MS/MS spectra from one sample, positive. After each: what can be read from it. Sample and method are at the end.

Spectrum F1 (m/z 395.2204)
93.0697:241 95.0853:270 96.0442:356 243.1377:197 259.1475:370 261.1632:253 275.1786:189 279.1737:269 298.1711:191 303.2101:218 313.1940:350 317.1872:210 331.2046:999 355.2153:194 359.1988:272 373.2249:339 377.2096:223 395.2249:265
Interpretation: Likely formula C25H30O4 ([M+H]+, ion C25H31O4+). RT 6.0 min.
Peak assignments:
93.0697: C7H9+
95.0853: C7H11+
243.1377: C16H19O2+
259.1475: C20H19+
261.1632: C20H21+
275.1786: C21H23+
279.1737: C20H23O+
298.1711: C23H22+•
303.2101: C23H27+ loss of C2H4O4
313.1940: C24H25+ loss of CH6O4
331.2046: C24H27O+ loss of CH2O2 + H2O
359.1988: C25H27O2+ loss of 2 H2O
377.2096: C25H29O3+ loss of H2O
395.2249: precursor
Structure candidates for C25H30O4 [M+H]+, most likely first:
Curvulaide A, CC(=O)Cc1c(C)cc2c(c1C=C(C)C=C(C)C=CC(=O)O)C(C)C(=O)C(C)C2 0.12
something else 0.88

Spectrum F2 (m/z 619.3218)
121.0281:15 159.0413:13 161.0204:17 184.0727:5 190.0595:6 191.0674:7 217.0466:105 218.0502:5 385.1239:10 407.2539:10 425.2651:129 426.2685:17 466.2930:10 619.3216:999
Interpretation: Likely formula C35H48O8 ([M+Na]+, ion C35H48NaO8+). RT 6.5 min.
Peak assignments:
121.0281: C7H5O2+
159.0413: C8H8NaO2+
161.0204: C7H6NaO3+
191.0674: C9H12NaO3+
217.0466: C10H10NaO4+
385.1239: C19H22NaO7+
407.2539: C25H36NaO3+
425.2651: C25H38NaO4+
619.3216: precursor

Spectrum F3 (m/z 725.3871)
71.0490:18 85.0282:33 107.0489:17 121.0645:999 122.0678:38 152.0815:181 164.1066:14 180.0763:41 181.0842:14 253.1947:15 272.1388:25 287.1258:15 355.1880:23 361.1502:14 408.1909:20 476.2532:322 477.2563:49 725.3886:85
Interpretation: Best ion formula, uncertain: C42H53N4O7+. Another ion of the same compound would help confirm this. RT 6.1 min.
Peak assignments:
121.0645: C8H9O+
152.0815: C7H10N3O+
180.0763: C8H10N3O2+
476.2532: C28H34N3O4+
725.3886: precursor

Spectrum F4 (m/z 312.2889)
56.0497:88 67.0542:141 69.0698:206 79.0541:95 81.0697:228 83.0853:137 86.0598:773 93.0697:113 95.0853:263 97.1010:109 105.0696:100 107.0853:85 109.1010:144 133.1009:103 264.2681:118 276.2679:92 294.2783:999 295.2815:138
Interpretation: Tentatively the lipid SPB 19:2;O2 (C19H37NO2, [M+H]+). RT 6.1 min.
Peak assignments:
56.0497: C3H6N+
67.0542: C5H7+
69.0698: C5H9+
79.0541: C6H7+
81.0697: C6H9+
83.0853: C6H11+
86.0598: C4H8NO+
93.0697: C7H9+
95.0853: C7H11+
97.1010: C7H13+
105.0696: C8H9+
107.0853: C8H11+
109.1010: C8H13+
133.1009: C10H13+
264.2681: C18H34N+ loss of CH4O2
276.2679: C19H34N+ loss of 2 H2O
294.2783: C19H36NO+ loss of H2O

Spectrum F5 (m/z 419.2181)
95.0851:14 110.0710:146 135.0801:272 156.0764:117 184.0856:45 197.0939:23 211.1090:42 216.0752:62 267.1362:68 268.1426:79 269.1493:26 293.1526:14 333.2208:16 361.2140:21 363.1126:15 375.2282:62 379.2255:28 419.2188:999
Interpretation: Losses from the precursor: CO2 to 375.2282. Small ions: 156.0764 C6H10N3O2+, 135.0801 C9H11O+, 110.0710 C5H8N3+, 95.0851 C7H11+. Commonly read as 110.0710 (histidine immonium), though other structures fit. No formula scored well. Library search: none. RT 6.1 min.

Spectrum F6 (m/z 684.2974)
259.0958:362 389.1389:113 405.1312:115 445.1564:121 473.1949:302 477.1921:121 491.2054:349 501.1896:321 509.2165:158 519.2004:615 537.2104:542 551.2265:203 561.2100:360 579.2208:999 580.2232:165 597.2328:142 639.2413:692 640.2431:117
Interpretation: Losses from the precursor: C2H7N to 639.2413. No formula scored well. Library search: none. RT 6.4 min.

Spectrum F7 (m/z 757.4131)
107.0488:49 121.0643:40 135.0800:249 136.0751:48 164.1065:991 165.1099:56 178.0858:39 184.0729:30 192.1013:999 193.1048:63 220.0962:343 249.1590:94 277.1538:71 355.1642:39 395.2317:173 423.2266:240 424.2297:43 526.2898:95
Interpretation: Small ions: 164.1065 C10H14NO+, 135.0800 C9H11O+. No formula scored well. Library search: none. RT 6.1 min.

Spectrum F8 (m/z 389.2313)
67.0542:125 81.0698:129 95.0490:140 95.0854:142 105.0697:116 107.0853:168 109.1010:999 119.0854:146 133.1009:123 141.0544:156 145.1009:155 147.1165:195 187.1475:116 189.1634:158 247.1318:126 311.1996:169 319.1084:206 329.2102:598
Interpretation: Likely formula C23H32O5 ([M+H]+, ion C23H33O5+). Likely class: Prenol lipids. RT 6.4 min.
Peak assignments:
67.0542: C5H7+
81.0698: C6H9+
95.0490: C6H7O+
95.0854: C7H11+
105.0697: C8H9+
107.0853: C8H11+
109.1010: C8H13+
119.0854: C9H11+
133.1009: C10H13+
141.0544: C7H9O3+
145.1009: C11H13+
147.1165: C11H15+
187.1475: C14H19+
189.1634: C14H21+
247.1318: C15H19O3+
311.1996: C21H27O2+ loss of C2H6O3
329.2102: C21H29O3+ loss of C2H4O2
Structure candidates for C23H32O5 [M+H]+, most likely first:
Tricycloalternarene b, CC(=O)OCC(C)=CCCC(C)C1=CCC2(C)OC3=C(CC12)C(=O)C(O)CC3 0.11
CC(=O)OC(C)(C)C=CCC(C)C1=CCC2(C)OC3=C(CC12)C(=O)C(O)CC3 (in silico) 0.04
CC(=O)OCC(C)=CCCC(C)C1=CCC2(C)OC3=C(CC12)C(=O)CCC3O (in silico) 0.04
something else 0.81

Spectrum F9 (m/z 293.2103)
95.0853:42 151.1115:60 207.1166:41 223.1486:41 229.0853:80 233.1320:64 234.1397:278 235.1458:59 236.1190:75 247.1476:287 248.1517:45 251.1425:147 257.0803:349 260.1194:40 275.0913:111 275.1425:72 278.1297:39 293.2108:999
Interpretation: Best ion formula, uncertain: C18H29O3+. RT 6.3 min.

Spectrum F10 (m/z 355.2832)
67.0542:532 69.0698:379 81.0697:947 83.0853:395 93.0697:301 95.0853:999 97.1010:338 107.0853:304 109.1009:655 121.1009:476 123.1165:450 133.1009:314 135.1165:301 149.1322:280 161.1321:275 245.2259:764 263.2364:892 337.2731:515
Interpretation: Likely formula C21H38O4 ([M+H]+, ion C21H39O4+). RT 6.2 min.
Peak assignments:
67.0542: C5H7+
69.0698: C5H9+
81.0697: C6H9+
83.0853: C6H11+
93.0697: C7H9+
95.0853: C7H11+
97.1010: C7H13+
107.0853: C8H11+
109.1009: C8H13+
123.1165: C9H15+
133.1009: C10H13+
135.1165: C10H15+
149.1322: C11H17+
161.1321: C12H17+
245.2259: C18H29+
263.2364: C18H31O+ loss of C3H8O3
337.2731: C21H37O3+ loss of H2O

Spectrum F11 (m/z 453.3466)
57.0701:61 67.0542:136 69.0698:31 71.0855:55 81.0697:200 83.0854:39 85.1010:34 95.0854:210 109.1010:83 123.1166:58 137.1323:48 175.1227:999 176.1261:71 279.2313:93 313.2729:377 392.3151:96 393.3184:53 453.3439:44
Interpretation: Best ion formula, uncertain: C29H45N2O2+. A better scan would help confirm this. RT 6.3 min.
Peak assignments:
57.0701: C4H9+
67.0542: C5H7+
71.0855: C5H11+
81.0697: C6H9+
95.0854: C7H11+
109.1010: C8H13+
123.1166: C9H15+
137.1323: C10H17+
175.1227: C11H15N2+
279.2313: C18H31O2+
453.3439: precursor

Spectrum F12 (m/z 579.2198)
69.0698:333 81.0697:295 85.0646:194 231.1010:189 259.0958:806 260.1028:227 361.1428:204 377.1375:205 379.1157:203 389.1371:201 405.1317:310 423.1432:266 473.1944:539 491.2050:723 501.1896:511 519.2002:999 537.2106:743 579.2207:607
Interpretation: Likely formula C32H34O10 ([M+H]+, ion C32H35O10+). RT 6.4 min.
Peak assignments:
69.0698: C5H9+
81.0697: C6H9+
85.0646: C5H9O+
231.1010: C14H15O3+
259.0958: C15H15O4+
260.1028: C15H16O4+•
361.1428: C23H21O4+
377.1375: C23H21O5+
379.1157: C22H19O6+
389.1371: C24H21O5+
405.1317: C24H21O6+
423.1432: C24H23O7+
473.1944: C29H29O6+
491.2050: C29H31O7+ loss of C3H4O3
501.1896: C30H29O7+ loss of C2H6O3
519.2002: C30H31O8+ loss of C2H4O2
537.2106: C30H33O9+ loss of C2H2O
579.2207: precursor

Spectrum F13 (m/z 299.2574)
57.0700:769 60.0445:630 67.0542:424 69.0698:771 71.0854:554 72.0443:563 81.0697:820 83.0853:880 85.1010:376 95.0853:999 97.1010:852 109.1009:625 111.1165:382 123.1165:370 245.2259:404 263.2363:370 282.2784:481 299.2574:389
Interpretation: Likely formula C18H34O3 ([M+H]+, ion C18H35O3+). Likely class: Fatty Acyls. RT 6.1 min.
Peak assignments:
57.0700: C4H9+
67.0542: C5H7+
69.0698: C5H9+
71.0854: C5H11+
81.0697: C6H9+
83.0853: C6H11+
85.1010: C6H13+
95.0853: C7H11+
97.1010: C7H13+
109.1009: C8H13+
111.1165: C8H15+
123.1165: C9H15+
245.2259: C18H29+ loss of 3 H2O
263.2363: C18H31O+ loss of 2 H2O
299.2574: precursor
Structure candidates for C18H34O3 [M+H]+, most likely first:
9-Oxooctadecanoic acid, CCCCCCCCCC(=O)CCCCCCCC(=O)O 0.46
10-Oxooctadecanoic acid, CCCCCCCCC(=O)CCCCCCCCC(=O)O 0.05
FA 18:1+1O, CCCCCCCCC1OC1CCCCCCCC(=O)O 0.04
something else 0.45

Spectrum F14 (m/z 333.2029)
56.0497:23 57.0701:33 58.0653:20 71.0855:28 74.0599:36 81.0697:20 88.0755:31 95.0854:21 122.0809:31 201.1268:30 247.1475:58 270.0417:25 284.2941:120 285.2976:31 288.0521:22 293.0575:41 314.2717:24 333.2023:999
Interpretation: Best ion formula, uncertain: C18H30NaO4+. A better scan would help confirm this. RT 6.4 min.

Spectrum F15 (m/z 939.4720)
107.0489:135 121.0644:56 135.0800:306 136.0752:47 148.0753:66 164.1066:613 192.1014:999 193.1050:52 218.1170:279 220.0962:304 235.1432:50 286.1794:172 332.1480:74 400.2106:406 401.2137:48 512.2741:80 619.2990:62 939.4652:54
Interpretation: Small ions: 164.1066 C10H14NO+, 135.0800 C9H11O+, 121.0644 C8H9O+, 107.0489 C7H7O+. No formula scored well. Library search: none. RT 6.4 min.

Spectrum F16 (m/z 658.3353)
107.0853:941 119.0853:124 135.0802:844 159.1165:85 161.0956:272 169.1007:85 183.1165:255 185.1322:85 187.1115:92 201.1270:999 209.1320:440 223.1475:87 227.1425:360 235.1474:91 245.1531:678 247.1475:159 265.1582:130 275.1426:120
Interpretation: Candidate ion formulas, none certain: C39H48NO8+ (score 0.52, explains 97%). Top candidate: [M+H]+ of C39H47NO8. Under C39H48NO8+: peaks explained: 275.1426 C20H19O+, 265.1582 C19H21O+, 247.1475 C19H19+, 245.1531 C16H21O2+, 235.1474 C18H19+, 227.1425 C16H19O+, 223.1475 C17H19+, 209.1320 C16H17+, 201.1270 C14H17O+, 187.1115 C13H15O+, 185.1322 C14H17+, 183.1165 C14H15+, 169.1007 C13H13+, 161.0956 C11H13O+, 159.1165 C12H15+, 135.0802 C9H11O+, 119.0853 C9H11+, 107.0853 C8H11+. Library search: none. RT 6.3 min.

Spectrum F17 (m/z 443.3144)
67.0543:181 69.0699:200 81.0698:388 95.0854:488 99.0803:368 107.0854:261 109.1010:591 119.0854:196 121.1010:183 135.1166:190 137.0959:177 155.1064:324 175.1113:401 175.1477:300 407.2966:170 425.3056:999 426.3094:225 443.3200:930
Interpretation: Small ions: 155.1064 C9H15O2+, 137.0959 C9H13O+, 135.1166 C10H15+, 119.0854 C9H11+, 109.1010 C8H13+, 107.0854 C8H11+, 99.0803 C6H11O+, 95.0854 C7H11+, 81.0698 C6H9+, 69.0699 C5H9+, 67.0543 C5H7+. No formula scored well. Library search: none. RT 6.2 min.

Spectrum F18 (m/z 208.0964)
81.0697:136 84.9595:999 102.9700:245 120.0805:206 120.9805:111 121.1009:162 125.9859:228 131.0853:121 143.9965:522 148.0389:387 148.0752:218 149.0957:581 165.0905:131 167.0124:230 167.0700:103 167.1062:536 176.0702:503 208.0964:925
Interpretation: Best ion formula, uncertain: C11H14NO3+. RT 6.3 min.

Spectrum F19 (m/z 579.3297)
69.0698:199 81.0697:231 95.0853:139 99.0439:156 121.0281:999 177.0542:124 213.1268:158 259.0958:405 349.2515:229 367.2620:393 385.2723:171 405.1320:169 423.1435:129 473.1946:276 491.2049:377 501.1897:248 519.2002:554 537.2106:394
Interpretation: Best ion formula, uncertain: C35H47O7+. RT 6.5 min.
Peak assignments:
69.0698: C5H9+
81.0697: C6H9+
95.0853: C7H11+
99.0439: C5H7O2+
121.0281: C7H5O2+
177.0542: C10H9O3+
213.1268: C15H17O+
259.0958: C15H15O4+
349.2515: C25H33O+
367.2620: C25H35O2+
385.2723: C25H37O3+
423.1435: C24H23O7+

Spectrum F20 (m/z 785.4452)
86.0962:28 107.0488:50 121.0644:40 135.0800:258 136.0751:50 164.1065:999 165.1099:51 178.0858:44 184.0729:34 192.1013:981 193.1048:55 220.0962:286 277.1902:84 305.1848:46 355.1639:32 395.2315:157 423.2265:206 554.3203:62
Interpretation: Small ions: 164.1065 C10H14NO+, 136.0751 C8H10NO+, 135.0800 C9H11O+. No formula scored well. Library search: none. RT 6.4 min.

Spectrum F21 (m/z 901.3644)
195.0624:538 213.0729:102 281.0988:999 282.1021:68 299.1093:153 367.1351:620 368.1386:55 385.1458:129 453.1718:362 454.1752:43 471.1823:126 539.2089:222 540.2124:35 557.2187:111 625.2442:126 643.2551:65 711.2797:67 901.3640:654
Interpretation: Likely CC(O)CC(=O)OC(C)CC(=O)OC(C)CC(=O)OC(C)CC(=O)OC(C)CC(=O)OC(C)CC(=O)OC(C)CC(=O)OC(C)CC(=O)OC(C)CC(=O)OC(C)CC(=O)O (C40H62O21, [M+Na]+). Likely class: Carboxylic acids and derivatives. RT 6.1 min.
Peak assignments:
195.0624: C8H12NaO4+
213.0729: C8H14NaO5+
281.0988: C12H18NaO6+
299.1093: C12H20NaO7+
367.1351: C16H24NaO8+
385.1458: C16H26NaO9+
453.1718: C20H30NaO10+
471.1823: C20H32NaO11+
539.2089: C24H36NaO12+
557.2187: C24H38NaO13+
625.2442: C28H42NaO14+
643.2551: C28H44NaO15+
711.2797: C32H48NaO16+
901.3640: precursor
Structure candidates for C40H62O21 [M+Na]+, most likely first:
CC(O)CC(=O)OC(C)CC(=O)OC(C)CC(=O)OC(C)CC(=O)OC(C)CC(=O)OC(C)CC(=O)OC(C)CC(=O)OC(C)CC(=O)OC(C)CC(=O)OC(C)CC(=O)O 0.77
something else 0.23

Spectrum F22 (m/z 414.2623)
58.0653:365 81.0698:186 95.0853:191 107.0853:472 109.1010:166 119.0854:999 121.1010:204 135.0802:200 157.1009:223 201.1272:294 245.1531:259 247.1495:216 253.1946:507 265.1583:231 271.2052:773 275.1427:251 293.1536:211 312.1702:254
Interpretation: Best ion formula, uncertain: C25H36NO4+. Another ion of the same compound would help confirm this. RT 6.3 min.
Peak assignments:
58.0653: C3H8N+
81.0698: C6H9+
95.0853: C7H11+
107.0853: C8H11+
109.1010: C8H13+
119.0854: C9H11+
135.0802: C9H11O+
157.1009: C12H13+
201.1272: C14H17O+
245.1531: C16H21O2+
253.1946: C19H25+
265.1583: C19H21O+
271.2052: C19H27O+

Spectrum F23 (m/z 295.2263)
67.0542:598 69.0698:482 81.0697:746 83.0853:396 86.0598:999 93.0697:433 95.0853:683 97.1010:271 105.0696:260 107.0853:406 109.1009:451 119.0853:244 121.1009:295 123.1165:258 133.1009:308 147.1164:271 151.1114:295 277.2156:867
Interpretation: Composition C18H31O3+; not identified further. RT 6.2 min.
Peak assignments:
67.0542: C5H7+
69.0698: C5H9+
81.0697: C6H9+
83.0853: C6H11+
93.0697: C7H9+
95.0853: C7H11+
97.1010: C7H13+
105.0696: C8H9+
107.0853: C8H11+
109.1009: C8H13+
119.0853: C9H11+
123.1165: C9H15+
133.1009: C10H13+
147.1164: C11H15+
151.1114: C10H15O+
277.2156: C18H29O2+ loss of H2O

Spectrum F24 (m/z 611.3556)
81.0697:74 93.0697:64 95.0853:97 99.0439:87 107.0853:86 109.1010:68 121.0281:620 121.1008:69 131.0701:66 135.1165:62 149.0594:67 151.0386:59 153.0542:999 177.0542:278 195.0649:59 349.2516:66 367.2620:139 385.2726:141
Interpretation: Candidate ion formulas, none certain: C36H51O8+ (score 0.71, explains 100%). Top candidate: [M+H]+ of C36H50O8. Under C36H51O8+: assigned ions: 385.2726 C25H37O3+, 367.2620 C25H35O2+, 349.2516 C25H33O+, 195.0649 C10H11O4+, 177.0542 C10H9O3+, 153.0542 C8H9O3+, 151.0386 C8H7O3+, 149.0594 C9H9O2+, 135.1165 C10H15+, 131.0701 C6H11O3+, 121.0281 C7H5O2+, 109.1010 C8H13+, 107.0853 C8H11+, 99.0439 C5H7O2+, 95.0853 C7H11+, 93.0697 C7H9+, 81.0697 C6H9+. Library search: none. RT 6.0 min.

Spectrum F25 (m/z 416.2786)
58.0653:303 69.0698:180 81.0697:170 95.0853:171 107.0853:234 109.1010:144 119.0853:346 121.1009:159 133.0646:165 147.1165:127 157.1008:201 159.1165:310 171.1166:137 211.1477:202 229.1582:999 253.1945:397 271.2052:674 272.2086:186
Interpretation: Best ion formula, uncertain: C25H38NO4+. RT 6.3 min.
Peak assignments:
58.0653: C3H8N+
69.0698: C5H9+
81.0697: C6H9+
95.0853: C7H11+
107.0853: C8H11+
109.1010: C8H13+
119.0853: C9H11+
133.0646: C9H9O+
147.1165: C11H15+
157.1008: C12H13+
159.1165: C12H15+
171.1166: C13H15+
211.1477: C16H19+
229.1582: C16H21O+
253.1945: C19H25+
271.2052: C19H27O+

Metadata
Organism: Alternaria
Acquired on: Q Exactive
Method: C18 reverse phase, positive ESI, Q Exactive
Material: fungal culture extract
Extract: ethyl acetate
Time: 3 weeks
Data set: Chemical and Genetic Fungal Diversity
